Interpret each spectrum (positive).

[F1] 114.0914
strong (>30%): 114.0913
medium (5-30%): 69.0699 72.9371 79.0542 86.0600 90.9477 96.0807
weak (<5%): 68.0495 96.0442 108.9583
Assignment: Likely formula C6H11NO ([M+H]+, ion C6H12NO+). Confidence 0.73. Observed at 158 s.
Structure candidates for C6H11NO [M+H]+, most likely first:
  Caprolactam, OC1=NCCCCC1 0.42
  cyclopentanecarboxamide, NC(=O)C1CCCC1 0.03
  2-hydroxyhexanenitrile, CCCCC(O)C#N 0.03
  other 0.52
Peaks:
  68.0495: C4H6N+
  69.0699: C5H9+
  79.0542: C6H7+
  86.0600: C4H8NO+
  96.0807: C6H10N+
  114.0913: precursor

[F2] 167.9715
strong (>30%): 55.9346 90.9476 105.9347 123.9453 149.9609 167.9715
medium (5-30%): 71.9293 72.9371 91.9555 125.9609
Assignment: Likely inorganic or metal-containing ion. Confidence 0.80. Observed at 158 s.

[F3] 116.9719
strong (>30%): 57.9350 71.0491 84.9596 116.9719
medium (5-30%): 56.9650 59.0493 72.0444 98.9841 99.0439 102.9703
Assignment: Unassigned. Observed at 159 s.

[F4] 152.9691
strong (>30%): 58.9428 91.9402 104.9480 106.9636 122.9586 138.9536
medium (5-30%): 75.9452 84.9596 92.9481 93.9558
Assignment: Likely inorganic or metal-containing ion. Confidence 0.80. Observed at 159 s.

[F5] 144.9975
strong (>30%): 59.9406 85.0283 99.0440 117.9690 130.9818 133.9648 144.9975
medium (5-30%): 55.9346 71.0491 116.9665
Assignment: Likely inorganic or metal-containing ion. A better scan would help confirm this. Confidence 0.78. Observed at 159 s.

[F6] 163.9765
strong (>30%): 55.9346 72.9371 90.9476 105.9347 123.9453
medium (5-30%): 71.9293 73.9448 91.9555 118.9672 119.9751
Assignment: Likely inorganic or metal-containing ion. Confidence 0.80. Observed at 159 s.

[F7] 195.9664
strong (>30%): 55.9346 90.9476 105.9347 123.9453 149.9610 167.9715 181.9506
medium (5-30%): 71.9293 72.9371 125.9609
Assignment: Likely inorganic or metal-containing ion. Confidence 0.80. Observed at 159 s.

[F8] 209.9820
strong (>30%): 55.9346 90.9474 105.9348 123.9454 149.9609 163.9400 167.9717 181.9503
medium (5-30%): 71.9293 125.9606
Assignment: Likely inorganic or metal-containing ion. Confidence 0.80. Observed at 158 s.

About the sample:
Mass spectrometer: Q Exactive
Study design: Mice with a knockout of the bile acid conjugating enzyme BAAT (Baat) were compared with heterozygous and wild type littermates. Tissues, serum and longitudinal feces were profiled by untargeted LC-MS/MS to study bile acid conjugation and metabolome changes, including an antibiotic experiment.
Run type: blank
Study: BAAT knockout mouse metabolome
